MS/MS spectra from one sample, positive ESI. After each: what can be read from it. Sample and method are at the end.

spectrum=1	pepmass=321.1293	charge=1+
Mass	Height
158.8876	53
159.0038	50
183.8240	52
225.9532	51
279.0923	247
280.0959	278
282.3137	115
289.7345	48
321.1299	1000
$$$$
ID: Ion formula probably C12H26KO7+. This ion alone may not settle the call. Elutes at 2.1 min. Energy setting: 35.

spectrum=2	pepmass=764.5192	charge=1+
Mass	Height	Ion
57.0706	190	C4H9+
67.0549	259	C5H7+
69.0704	205	C5H9+
71.0861	188	C5H11+
79.0547	186	C6H7+
81.0704	247	C6H9+
85.1015	175	C6H13+
86.0968	232	C5H12N+
91.0545	384	C7H7+
91.8635	419
93.0702	165	C7H9+
95.0859	289	C7H11+
184.0728	962	C5H15NO4P+
623.5016	1000
$$$$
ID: Ion formula probably C43H75NO8P+. Likely class: Glycerophospholipids. (p = 0.76). Elutes at 3.0 min. Energy setting: 35.

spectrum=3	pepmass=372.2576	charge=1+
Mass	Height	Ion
73.0653	551	C4H9O+ (piece *CCOCC)
87.0442	54	C4H7O2+
89.0600	1000	C4H9O2+
91.8627	69
114.0913	128
117.0909	689	C6H13O2+ (piece *CCOCCOCC)
130.0859	125
133.0856	576	C6H13O3+
161.1169	171	C8H17O3+ (piece *CCOCCOCCOCC)
177.1116	181	C8H17O4+
208.2053	59	C14H26N+
327.2000	199
355.2314	335	C16H35O8+ (NH3 lost)
356.2110	89
$$$$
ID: Likely CCOCCOCCOCCOCCOCCOCCOCCO (C16H34O8, [M+NH4]+). Likely class: Organooxygen compounds. (p = 0.71). Elutes at 2.4 min. Energy setting: 35.
Candidates for C16H34O8 [M+NH4]+, with the chance of each: CCOCCOCCOCCOCCOCCOCCOCCO 0.71; none of these 0.29

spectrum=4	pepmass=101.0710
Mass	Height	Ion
56.0582	49
60.0450	1000	C2H6NO+ (C2H3N lost)
60.0814	207
74.0969	63
84.0892	267
$$$$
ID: Ion formula probably C4H9N2O+. (p = 0.52) The spectrum may be mixed. Elutes at 3.6 min. Energy setting: 35.

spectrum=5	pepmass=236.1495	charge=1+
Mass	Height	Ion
83.0858	128	C6H11+
100.1122	1000	C6H14N+
137.0453	53	C5H5N4O+ (C6H13N lost)
236.1488	54	C11H18N5O+ (precursor)
$$$$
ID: C11H18N5O+; most likely C11H17N5O as [M+H]+. No structure assigned. (p = 0.81). Elutes at 3.0 min. Energy setting: 35.
Candidates for C11H17N5O [M+H]+, with the chance of each: NCCCCCCOc1ncnc2nc[nH]c12 (in silico) 0.11; NCCCCCCn1cnc2c(=O)[nH]cnc21 (in silico) 0.08; none of these 0.81

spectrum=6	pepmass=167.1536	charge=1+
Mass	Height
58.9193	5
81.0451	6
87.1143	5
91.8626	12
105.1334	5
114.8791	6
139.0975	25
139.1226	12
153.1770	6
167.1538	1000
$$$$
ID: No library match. No confident formula. Precursor loses C2H4 to 139.1226. Small ions: 139.1226 C8H15N2+, 81.0451 C4H5N2+. Elutes at 2.5 min. Energy setting: 35.

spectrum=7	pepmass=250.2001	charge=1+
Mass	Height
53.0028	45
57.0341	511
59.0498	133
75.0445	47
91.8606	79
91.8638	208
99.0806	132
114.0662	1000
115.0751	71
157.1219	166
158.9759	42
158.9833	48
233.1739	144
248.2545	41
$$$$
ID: Ion formula probably C12H28NO4+. This ion alone may not settle the call. Elutes at 3.1 min. Energy setting: 35.

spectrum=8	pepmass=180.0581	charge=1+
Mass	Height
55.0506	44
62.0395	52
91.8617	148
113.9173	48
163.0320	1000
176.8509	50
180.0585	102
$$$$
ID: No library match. Candidate ion formulas, none certain: C8H10N3S+ (score 0.96, explains 41%). If right, neutral C8H9N3S, [M+H]+. Precursor loses NH3 to 163.0320. Elutes at 2.1 min. Energy setting: 35.

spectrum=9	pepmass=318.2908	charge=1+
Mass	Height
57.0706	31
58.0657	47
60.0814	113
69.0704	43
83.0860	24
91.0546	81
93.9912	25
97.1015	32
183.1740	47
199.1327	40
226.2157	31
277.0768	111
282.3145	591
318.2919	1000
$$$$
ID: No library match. Candidate ion formulas, none certain: C19H41ClN+ (score 0.11, explains 21%). Precursor loses HCl to 282.3145. Small ions: 97.1015 C7H13+. Elutes at 3.3 min. Energy setting: 35.

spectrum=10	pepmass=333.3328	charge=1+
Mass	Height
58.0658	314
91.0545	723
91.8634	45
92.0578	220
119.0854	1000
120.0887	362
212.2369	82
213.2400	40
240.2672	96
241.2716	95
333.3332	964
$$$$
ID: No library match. No confident formula. Small ions: 119.0854 C9H11+, 91.0545 C7H7+. Often a marker: 91.0545 (benzyl or tropylium); isomers are possible. Elutes at 2.2 min. Energy setting: 35.

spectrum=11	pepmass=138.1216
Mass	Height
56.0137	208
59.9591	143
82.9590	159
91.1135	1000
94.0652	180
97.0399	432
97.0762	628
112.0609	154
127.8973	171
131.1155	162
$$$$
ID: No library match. No confident formula. The spectrum may be mixed. Elutes at 3.9 min. Energy setting: 35.

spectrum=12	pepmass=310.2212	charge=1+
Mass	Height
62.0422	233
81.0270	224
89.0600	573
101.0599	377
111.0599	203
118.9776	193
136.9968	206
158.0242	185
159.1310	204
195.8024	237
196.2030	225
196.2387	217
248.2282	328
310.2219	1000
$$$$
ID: Ion formula probably C14H32NO6+. This ion alone may not settle the call. Elutes at 2.6 min. Energy setting: 35.

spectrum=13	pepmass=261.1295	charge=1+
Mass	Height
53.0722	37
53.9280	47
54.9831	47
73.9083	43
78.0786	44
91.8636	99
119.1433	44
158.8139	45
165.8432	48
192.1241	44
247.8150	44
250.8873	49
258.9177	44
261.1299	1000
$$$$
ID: Ion formula probably C10H22NaO6+. This ion alone may not settle the call. Elutes at 2.3 min. Energy setting: 35.

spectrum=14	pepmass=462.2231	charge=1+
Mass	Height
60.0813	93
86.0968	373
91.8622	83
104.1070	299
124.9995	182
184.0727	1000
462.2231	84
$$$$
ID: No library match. Candidate ion formulas, none certain: C21H37NO8P+ (score 0.69, explains 59%); C26H33NNaO5+ (score 0.13, explains 59%). If right, neutral C21H36NO8P, [M+H]+. If C21H37NO8P+: fragment formulas: 184.0727 C5H15NO4P+, 124.9995 C2H6O4P+, 104.1070 C5H14NO+, 86.0968 C5H12N+, 60.0813 C3H10N+. Elutes at 4.0 min. Energy setting: 35.

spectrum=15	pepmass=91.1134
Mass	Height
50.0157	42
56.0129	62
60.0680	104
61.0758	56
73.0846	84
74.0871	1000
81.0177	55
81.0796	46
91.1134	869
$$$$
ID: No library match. No confident formula. Precursor loses NH3 to 74.0871. Elutes at 3.6 min. Energy setting: 35.

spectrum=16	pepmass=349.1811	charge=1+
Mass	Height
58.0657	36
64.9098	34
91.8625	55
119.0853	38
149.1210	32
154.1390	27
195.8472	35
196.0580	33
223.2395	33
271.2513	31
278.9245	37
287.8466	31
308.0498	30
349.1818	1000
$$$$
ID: Ion formula probably C14H30NaO8+. This ion alone may not settle the call. Elutes at 2.4 min. Energy setting: 35.

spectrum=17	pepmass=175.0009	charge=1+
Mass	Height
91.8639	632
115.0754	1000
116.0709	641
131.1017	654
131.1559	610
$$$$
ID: Ion formula C5H4KN4O+; adduct and structure open. This ion alone may not settle the call. Some main peaks are unassigned, so the spectrum may be mixed. Elutes at 2.6 min. Energy setting: 35.

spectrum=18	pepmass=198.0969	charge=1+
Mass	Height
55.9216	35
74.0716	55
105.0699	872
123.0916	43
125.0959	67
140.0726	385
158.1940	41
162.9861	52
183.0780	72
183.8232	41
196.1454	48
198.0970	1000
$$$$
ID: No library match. No confident formula. Small ions: 74.0716 C2H8N3+. Elutes at 3.1 min. Energy setting: 35.

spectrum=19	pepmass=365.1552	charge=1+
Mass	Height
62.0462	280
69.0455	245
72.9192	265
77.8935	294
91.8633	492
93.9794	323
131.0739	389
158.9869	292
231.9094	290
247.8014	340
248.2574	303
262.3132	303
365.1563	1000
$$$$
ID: Ion formula probably C14H30KO8+. This ion alone may not settle the call. Some main peaks are unassigned, so the spectrum may be mixed. Elutes at 2.1 min. Energy setting: 35.

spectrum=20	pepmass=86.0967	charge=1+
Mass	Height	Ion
56.0501	57	C3H6N+ (C2H6 lost)
71.0735	613
86.0968	1000	C5H12N+ (precursor)
$$$$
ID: Ion formula probably C5H12N+. (p = 0.84). Elutes at 3.5 min. Energy setting: 35.
Candidates, with the chance of each: n,n,n-trimethylethenaminium, C=C[N+](C)(C)C as [M]+ 0.17; diethyl(methanidylidene)azanium, [CH-]=[N+](CC)CC as [M+H]+ 0.07; N-ethenyl-N-methylethanamine, C=CN(C)CC as [M+H]+ 0.03; none of these 0.73

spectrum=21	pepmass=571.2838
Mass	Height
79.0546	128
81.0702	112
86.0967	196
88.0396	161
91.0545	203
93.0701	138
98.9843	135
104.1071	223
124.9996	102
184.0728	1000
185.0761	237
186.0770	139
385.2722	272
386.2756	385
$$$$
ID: Tentatively the lipid LPS 22:6 (C28H44NO9P, [M+H]+). The selected precursor is its M+1 isotope peak. (p = 0.56). Elutes at 4.0 min. Energy setting: 35.

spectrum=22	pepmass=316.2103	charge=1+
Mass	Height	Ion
62.0606	44	C2H8NO+
81.0702	56	C6H9+
84.0811	38	C5H10N+
102.0914	708	C5H12NO+
115.0389	37	C5H7O3+
123.1166	158	C9H15+
128.1068	41	C7H14NO+
216.1225	66	C10H18NO4+
316.2107	1000	C16H30NO5+ (precursor)
$$$$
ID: C16H30NO5+; most likely C16H29NO5 as [M+H]+. No structure assigned. Likely class: Fatty Acyls. (p = 0.89). Elutes at 2.5 min. Energy setting: 35.
Candidates for C16H29NO5 [M+H]+, with the chance of each: COC(=O)CCC(=O)OCCN1C(C)(C)CC(O)CC1(C)C 0.11; CC1(C)CC(OC(=O)CCCC(=O)O)CC(C)(C)N1CCO (in silico) 0.03; COC(=O)CCC(=O)OC1CC(C)(C)N(CCO)C(C)(C)C1 (in silico) 0.03; none of these 0.83

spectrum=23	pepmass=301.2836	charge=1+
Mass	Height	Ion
240.2314	1000	C15H30NO+ (C2H7NO lost)
301.2839	177	C17H37N2O2+ (precursor)
$$$$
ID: [M+H]+ of C17H36N2O2; probably lauramidopropyl dimethylamine oxide, CCCCCCCCCCCC(=O)NCCC[N+](C)(C)[O-] or a near isomer. Likely class: Fatty Acyls. (p = 0.77). Elutes at 3.8 min. Energy setting: 35.
Candidates for C17H36N2O2 [M+H]+, with the chance of each: lauramidopropyl dimethylamine oxide, CCCCCCCCCCCC(=O)NCCC[N+](C)(C)[O-] 0.77; none of these 0.23

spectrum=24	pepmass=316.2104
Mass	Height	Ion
58.0657	45	C3H8N+
62.0606	62	C2H8NO+
81.0703	91	C6H9+
84.0810	60	C5H10N+
102.0914	1000	C5H12NO+
115.0391	66	C5H7O3+
123.1166	218	C9H15+
128.1066	47	C7H14NO+
159.0645	42	C7H11O4+
176.0910	49	C7H14NO4+
216.1223	175	C10H18NO4+
316.2107	601	C16H30NO5+ (precursor)
$$$$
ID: Tentatively COC(=O)CCC(=O)OCCN1C(C)(C)CC(O)CC1(C)C or a related isomer (C16H29NO5, [M+H]+). (p = 0.52). Elutes at 3.1 min. Energy setting: 35.
Candidates for C16H29NO5 [M+H]+, with the chance of each: COC(=O)CCC(=O)OCCN1C(C)(C)CC(O)CC1(C)C 0.16; C=C(CC(=O)OC)OOCCN1C(C)(C)CC(O)CC1(C)C 0.06; COC(=O)CCC(=O)OCCN1C(C)(C)CCC(O)C1(C)C 0.05; COC(=O)CCC(=O)OC1CC(C)(C)N(CCO)C(C)(C)C1 (in silico) 0.03; none of these 0.70

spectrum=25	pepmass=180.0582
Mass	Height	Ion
73.0667	89
91.8628	272
94.0673	89
131.0919	96
156.0095	93
158.8443	84
163.0320	1000	C8H7N2S+ (NH3 lost)
166.8688	95
180.0588	161	C8H10N3S+ (precursor)
$$$$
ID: Ion formula C8H10N3S+; adduct and structure open. This scan alone may not settle the call. (p = 0.96). Elutes at 2.6 min. Energy setting: 35.

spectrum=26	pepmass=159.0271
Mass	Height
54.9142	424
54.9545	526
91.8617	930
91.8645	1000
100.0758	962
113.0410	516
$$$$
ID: Ion formula C5H4N4NaO+; adduct and structure open. This ion alone may not settle the call. Some main peaks are unassigned, so the spectrum may be mixed. Elutes at 2.6 min. Energy setting: 35.

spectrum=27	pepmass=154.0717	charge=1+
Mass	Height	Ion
87.7110	56
137.0454	1000	C5H5N4O+ (NH3 lost)
$$$$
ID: C5H8N5O+; most likely C5H7N5O as [M+H]+. No structure assigned. (p = 0.94). Elutes at 2.8 min. Energy setting: 35.
Candidates for C5H7N5O [M+H]+, with the chance of each: Hydracarbazine, NNc1ccc(C(N)=O)nn1 0.35; none of these 0.65

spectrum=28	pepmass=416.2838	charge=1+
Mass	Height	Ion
73.0653	638	C4H9O+ (piece *CCOCC)
87.0444	43	C4H7O2+
89.0600	1000	C4H9O2+
114.0913	96
117.0909	747	C6H13O2+ (piece *CCOCCOCC)
119.0854	49	C9H11+
130.0858	94
133.0855	473	C6H13O3+
161.1167	164	C8H17O3+ (piece *CCOCCOCCOCC)
177.1117	146	C8H17O4+
216.1230	40	C10H18NO4+
371.2257	80
399.2576	270	C18H39O9+ (NH3 lost)
416.2831	78	C18H42NO9+ (precursor)
$$$$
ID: Likely 3,6,9,12,15,18,21,24-octaoxahexacosan-1-ol, CCOCCOCCOCCOCCOCCOCCOCCOCCO (C18H38O9, [M+NH4]+). Likely class: Organooxygen compounds. (p = 0.72). Elutes at 2.2 min. Energy setting: 35.
Candidates for C18H38O9 [M+NH4]+, with the chance of each: 3,6,9,12,15,18,21,24-octaoxahexacosan-1-ol, CCOCCOCCOCCOCCOCCOCCOCCOCCO 0.72; none of these 0.28

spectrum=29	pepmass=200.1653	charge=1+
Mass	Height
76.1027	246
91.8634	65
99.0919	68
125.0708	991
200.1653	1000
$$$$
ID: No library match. No confident formula. Elutes at 3.4 min. Energy setting: 35.

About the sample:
Acquired on: Thermo Q Exactive Orbitrap
Run type: pooled QC
Run details: chromatography: HILIC; Thermo Accucore Amide HILIC (150 x 2.1mm, 2.6um); material: Eye tissue
Data set: Metabolomic analysis of Axon Regeneration in Xenopus laevis Retina
